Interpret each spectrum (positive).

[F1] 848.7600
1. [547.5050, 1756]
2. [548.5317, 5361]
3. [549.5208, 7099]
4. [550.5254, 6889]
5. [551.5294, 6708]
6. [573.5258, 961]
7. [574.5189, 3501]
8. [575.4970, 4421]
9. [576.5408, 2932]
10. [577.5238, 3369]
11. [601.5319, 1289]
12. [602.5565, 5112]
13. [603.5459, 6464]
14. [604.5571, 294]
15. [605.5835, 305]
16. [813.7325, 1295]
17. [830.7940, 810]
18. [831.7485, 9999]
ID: Tentative composition C53H100NO6+. What was isolated is the M+2 isotope of that ion. Observed at 27.2 min.

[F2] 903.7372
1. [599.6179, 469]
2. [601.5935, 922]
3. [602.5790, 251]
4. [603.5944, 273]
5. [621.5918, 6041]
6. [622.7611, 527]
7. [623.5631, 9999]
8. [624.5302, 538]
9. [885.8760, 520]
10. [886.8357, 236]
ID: Composition C57H100NaO6+; not identified further. This scan alone may not settle the call. Observed at 27.3 min.

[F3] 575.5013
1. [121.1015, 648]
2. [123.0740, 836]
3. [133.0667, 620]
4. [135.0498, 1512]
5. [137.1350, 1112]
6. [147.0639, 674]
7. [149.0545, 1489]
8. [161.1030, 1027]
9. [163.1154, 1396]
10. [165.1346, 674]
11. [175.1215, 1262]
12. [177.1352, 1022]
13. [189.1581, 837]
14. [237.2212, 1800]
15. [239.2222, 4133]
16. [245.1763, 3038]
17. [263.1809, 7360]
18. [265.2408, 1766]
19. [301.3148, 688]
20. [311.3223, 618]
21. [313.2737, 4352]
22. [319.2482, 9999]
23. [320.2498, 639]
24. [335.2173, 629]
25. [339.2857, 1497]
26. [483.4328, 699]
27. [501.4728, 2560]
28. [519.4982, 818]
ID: Composition C37H67O4+; not identified further. This scan alone may not settle the call. Observed at 27.3 min.

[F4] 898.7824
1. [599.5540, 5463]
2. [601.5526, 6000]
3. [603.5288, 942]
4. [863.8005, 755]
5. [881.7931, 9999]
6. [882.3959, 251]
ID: Tentative composition C57H104NO6+. This scan alone may not settle the call. Observed at 27.3 min.

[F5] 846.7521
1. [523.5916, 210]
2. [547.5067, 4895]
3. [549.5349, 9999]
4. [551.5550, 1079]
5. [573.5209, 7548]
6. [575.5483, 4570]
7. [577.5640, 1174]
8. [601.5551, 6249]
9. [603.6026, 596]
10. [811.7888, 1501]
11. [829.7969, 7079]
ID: Tentative composition C53H100NO6+. Observed at 27.3 min.

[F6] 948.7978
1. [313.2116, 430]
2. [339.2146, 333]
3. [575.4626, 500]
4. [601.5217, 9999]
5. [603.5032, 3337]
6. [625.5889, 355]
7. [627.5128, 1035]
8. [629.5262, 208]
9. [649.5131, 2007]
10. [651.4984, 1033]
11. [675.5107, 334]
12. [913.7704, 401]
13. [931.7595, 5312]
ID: Composition C61H106NO6+; not identified further. Observed at 27.3 min.

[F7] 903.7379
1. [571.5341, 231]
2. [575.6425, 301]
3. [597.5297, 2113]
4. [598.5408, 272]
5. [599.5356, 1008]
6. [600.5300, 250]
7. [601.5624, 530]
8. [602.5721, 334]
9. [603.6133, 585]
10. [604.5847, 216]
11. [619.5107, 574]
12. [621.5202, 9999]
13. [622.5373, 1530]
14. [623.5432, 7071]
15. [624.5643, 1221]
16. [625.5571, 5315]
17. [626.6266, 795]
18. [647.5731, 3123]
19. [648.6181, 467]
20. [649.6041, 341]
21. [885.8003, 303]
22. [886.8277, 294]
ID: Likely formula C57H100O6 ([M+Na]+, ion C57H100NaO6+). Class: Glycerolipids. This scan alone may not settle the call. (p = 0.90). Observed at 27.4 min.
Assigned peaks: 599.5356 C38H72NaO3+ | 621.5202 C40H70NaO3+ | 625.5571 C42H73O3+

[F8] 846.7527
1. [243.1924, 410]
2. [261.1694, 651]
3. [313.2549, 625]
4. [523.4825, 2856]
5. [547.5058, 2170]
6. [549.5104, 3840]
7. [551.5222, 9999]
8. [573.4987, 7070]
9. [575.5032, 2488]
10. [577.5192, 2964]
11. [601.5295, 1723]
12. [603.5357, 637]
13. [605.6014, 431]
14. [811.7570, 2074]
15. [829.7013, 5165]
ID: Composition C53H100NO6+; not identified further. Observed at 27.5 min.

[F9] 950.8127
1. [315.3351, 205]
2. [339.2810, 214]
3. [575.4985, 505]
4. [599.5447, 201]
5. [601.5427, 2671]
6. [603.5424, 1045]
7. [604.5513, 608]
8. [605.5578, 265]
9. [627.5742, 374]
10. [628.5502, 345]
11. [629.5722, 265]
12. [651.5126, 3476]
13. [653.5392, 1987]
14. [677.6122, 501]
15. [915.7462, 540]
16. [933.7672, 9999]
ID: Tentative composition C61H108NO6+. Some main peaks are unassigned, so the spectrum may be mixed. Observed at 27.5 min.

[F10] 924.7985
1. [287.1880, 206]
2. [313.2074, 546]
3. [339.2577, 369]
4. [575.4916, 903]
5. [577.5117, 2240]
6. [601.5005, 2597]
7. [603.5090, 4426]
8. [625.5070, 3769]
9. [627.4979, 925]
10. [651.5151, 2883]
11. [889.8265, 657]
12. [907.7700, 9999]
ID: Tentative composition C59H106NO6+. This scan alone may not settle the call. Observed at 27.5 min.

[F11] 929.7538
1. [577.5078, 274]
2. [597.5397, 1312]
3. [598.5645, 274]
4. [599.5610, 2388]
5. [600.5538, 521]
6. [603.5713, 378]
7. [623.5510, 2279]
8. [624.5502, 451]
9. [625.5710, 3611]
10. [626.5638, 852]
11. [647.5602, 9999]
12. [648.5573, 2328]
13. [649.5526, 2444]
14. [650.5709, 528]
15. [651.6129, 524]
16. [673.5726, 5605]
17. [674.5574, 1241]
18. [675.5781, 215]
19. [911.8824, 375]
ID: Likely formula C59H102O6 ([M+Na]+, ion C59H102NaO6+). Class: Glycerolipids. This scan alone may not settle the call. (p = 0.90). Observed at 27.5 min.
Assigned peaks: 597.5397 C44H69+ | 599.5610 C37H75O5+ | 625.5710 C46H73+ | 673.5726 C41H78NaO5+ | 674.5574 C44H75NaO3+•

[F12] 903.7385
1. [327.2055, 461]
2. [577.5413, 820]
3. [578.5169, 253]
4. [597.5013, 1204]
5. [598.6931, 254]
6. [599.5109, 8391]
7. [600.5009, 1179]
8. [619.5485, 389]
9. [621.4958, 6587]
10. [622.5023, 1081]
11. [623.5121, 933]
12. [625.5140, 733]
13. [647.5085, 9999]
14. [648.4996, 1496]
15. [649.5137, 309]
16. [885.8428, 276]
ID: Composition C57H100NaO6+; not identified further. This scan alone may not settle the call. Observed at 27.6 min.

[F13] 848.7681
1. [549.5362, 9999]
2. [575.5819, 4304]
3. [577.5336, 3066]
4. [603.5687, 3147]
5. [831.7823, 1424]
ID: Composition C53H102NO6+; not identified further. This scan alone may not settle the call. Observed at 27.6 min.

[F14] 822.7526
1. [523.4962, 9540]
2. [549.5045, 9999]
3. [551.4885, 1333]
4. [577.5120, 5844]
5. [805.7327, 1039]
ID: Tentative composition C51H100NO6+. This scan alone may not settle the call. Observed at 27.6 min.

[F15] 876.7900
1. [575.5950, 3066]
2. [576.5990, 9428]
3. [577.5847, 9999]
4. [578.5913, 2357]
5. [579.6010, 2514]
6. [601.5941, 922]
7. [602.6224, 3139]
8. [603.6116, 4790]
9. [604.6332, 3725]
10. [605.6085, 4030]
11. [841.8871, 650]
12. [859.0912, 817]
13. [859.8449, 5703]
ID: Tentative composition C55H104NO6+. What was isolated is the M+2 isotope of that ion. Observed at 27.6 min.

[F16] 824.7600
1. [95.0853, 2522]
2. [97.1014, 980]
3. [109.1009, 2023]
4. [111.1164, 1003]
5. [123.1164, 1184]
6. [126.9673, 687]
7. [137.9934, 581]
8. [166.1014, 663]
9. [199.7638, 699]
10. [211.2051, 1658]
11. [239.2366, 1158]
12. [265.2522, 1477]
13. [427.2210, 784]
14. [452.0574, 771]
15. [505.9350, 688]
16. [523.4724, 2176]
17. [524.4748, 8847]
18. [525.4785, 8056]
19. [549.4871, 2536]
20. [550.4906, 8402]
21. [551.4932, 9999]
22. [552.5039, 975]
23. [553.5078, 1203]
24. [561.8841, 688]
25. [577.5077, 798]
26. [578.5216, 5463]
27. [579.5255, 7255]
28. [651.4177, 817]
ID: Tentative composition C51H100NO6+. What was isolated is the M+2 isotope of that ion. Observed at 27.7 min.

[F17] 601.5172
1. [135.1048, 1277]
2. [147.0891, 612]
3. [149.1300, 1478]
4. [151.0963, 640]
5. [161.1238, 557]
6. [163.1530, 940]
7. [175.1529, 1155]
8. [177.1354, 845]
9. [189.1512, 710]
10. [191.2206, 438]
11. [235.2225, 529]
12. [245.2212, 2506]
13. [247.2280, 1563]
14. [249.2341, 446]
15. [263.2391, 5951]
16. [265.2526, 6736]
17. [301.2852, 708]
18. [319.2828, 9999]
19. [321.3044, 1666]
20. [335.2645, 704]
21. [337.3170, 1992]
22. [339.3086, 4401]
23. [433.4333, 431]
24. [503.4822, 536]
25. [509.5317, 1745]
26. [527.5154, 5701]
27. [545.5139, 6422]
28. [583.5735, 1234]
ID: Tentative composition C39H69O4+. Observed at 27.7 min.

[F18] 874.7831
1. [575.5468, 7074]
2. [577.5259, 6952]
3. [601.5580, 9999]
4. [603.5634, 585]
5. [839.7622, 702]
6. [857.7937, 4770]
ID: Composition C55H104NO6+; not identified further. This scan alone may not settle the call. Observed at 27.7 min.

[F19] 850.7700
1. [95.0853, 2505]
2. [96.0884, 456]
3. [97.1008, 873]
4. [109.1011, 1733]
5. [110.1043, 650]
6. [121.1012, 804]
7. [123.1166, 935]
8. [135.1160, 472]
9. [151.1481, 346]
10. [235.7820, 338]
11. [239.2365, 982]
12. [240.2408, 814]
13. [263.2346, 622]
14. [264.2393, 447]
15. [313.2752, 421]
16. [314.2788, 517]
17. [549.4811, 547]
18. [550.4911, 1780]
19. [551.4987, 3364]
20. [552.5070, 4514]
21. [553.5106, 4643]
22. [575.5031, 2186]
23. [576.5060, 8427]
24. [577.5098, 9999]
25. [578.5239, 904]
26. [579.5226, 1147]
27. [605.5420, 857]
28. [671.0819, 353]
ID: By mass alone: 123.1166 C9H15+, 121.1012 C9H13+, 109.1011 C8H13+, 97.1008 C7H13+, 95.0853 C7H11+. Observed at 27.8 min.

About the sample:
Sample origin: Homo sapiens
Acquired on: LTQ Velos ETD
Method: LC-MS/MS lipidomics, positive mode
Material: blood plasma
Clinical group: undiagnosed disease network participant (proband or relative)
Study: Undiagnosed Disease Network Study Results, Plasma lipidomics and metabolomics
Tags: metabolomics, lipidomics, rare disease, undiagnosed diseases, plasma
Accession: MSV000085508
